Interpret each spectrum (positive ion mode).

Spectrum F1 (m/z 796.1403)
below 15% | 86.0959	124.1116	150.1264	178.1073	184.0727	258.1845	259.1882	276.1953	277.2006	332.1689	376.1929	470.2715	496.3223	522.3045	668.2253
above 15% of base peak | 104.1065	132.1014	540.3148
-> Small ions: 132.1014 C6H14NO2+, 124.1116 C8H14N+, 104.1065 C5H14NO+. Often a marker: 104.1065 (choline); isomers are possible. tR 410 s.

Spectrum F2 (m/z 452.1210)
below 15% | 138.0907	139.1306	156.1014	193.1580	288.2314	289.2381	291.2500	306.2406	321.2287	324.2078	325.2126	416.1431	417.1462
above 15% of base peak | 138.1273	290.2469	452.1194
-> Neutral losses: HCl to 416.1431. Small ions: 156.1014 C8H14NO2+, 138.1273 C9H16N+. tR 422 s.

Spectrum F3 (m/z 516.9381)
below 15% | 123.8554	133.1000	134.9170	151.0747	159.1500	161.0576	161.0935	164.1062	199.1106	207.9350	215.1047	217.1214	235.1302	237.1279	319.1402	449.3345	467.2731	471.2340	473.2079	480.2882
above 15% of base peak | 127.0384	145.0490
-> Best ion formula, uncertain: C20H15BrNaO6S2+. tR 419 s.
Annotated peaks: m/z 161.0576 C8H10NaO2+; m/z 151.0747 C9H11O2+; m/z 145.0490 C6H9O4+; m/z 127.0384 C6H7O3+

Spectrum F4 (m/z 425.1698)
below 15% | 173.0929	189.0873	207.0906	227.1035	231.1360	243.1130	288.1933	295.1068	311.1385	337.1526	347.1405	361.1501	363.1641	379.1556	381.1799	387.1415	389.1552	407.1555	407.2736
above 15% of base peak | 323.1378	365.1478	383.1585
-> Ion C23H25N2O6+, likely [M+H]+ of C23H24N2O6; structure open. This scan alone may not settle the call. tR 408 s.
Annotated peaks: m/z 383.1585 C21H23N2O5+ loss of C2H2O; m/z 381.1799 C22H25N2O4+ loss of CO2; m/z 365.1478 C21H21N2O4+ loss of C2H4O2; m/z 337.1526 C20H21N2O3+ loss of C3H4O3; m/z 323.1378 C19H19N2O3+; m/z 311.1385 C18H19N2O3+; m/z 207.0906 C14H11N2+

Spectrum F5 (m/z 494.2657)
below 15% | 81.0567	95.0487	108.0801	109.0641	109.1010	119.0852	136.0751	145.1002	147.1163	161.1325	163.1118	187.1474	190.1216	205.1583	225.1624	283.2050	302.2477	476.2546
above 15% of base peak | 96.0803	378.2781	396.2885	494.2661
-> Neutral losses: H3PO4 to 396.2885. Small ions: 96.0803 C6H10N+, 95.0487 C6H7O+. tR 410 s.

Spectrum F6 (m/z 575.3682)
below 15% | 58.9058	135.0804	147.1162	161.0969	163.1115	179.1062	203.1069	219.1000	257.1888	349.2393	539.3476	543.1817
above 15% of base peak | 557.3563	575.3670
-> Best ion formula, uncertain: C32H51N2O7+. This scan alone may not settle the call. tR 422 s.
Annotated peaks: m/z 575.3670 C32H51N2O7+ precursor; m/z 557.3563 C32H49N2O6+ loss of H2O; m/z 539.3476 C32H47N2O5+ loss of 2 H2O; m/z 257.1888 C18H25O+; m/z 179.1062 C11H15O2+

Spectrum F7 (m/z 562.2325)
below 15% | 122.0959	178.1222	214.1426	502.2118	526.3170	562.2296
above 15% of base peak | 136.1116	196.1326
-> Candidate ion formulas, none certain: C21H40NO16+, score 0.34. Small ions: 136.1116 C9H14N+, 122.0959 C8H12N+. tR 423 s.

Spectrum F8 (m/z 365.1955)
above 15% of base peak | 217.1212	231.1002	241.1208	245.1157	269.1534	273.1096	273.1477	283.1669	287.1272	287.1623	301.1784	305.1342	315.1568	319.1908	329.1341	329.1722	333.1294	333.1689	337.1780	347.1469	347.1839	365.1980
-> Ion formula C20H29O6+; adduct and structure open. tR 419 s.

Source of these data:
Source given for the study: environmental samples
Instrument: LTQ Orbitrap Elite
Study design: Coastal water and aerosol samples were collected near a sewage-polluted river mouth and at a reference site to test whether coastal water pollution transfers to air in sea spray aerosol. Non-targeted LC-MS/MS was used to find chemical links between polluted water and aerosol.
Material: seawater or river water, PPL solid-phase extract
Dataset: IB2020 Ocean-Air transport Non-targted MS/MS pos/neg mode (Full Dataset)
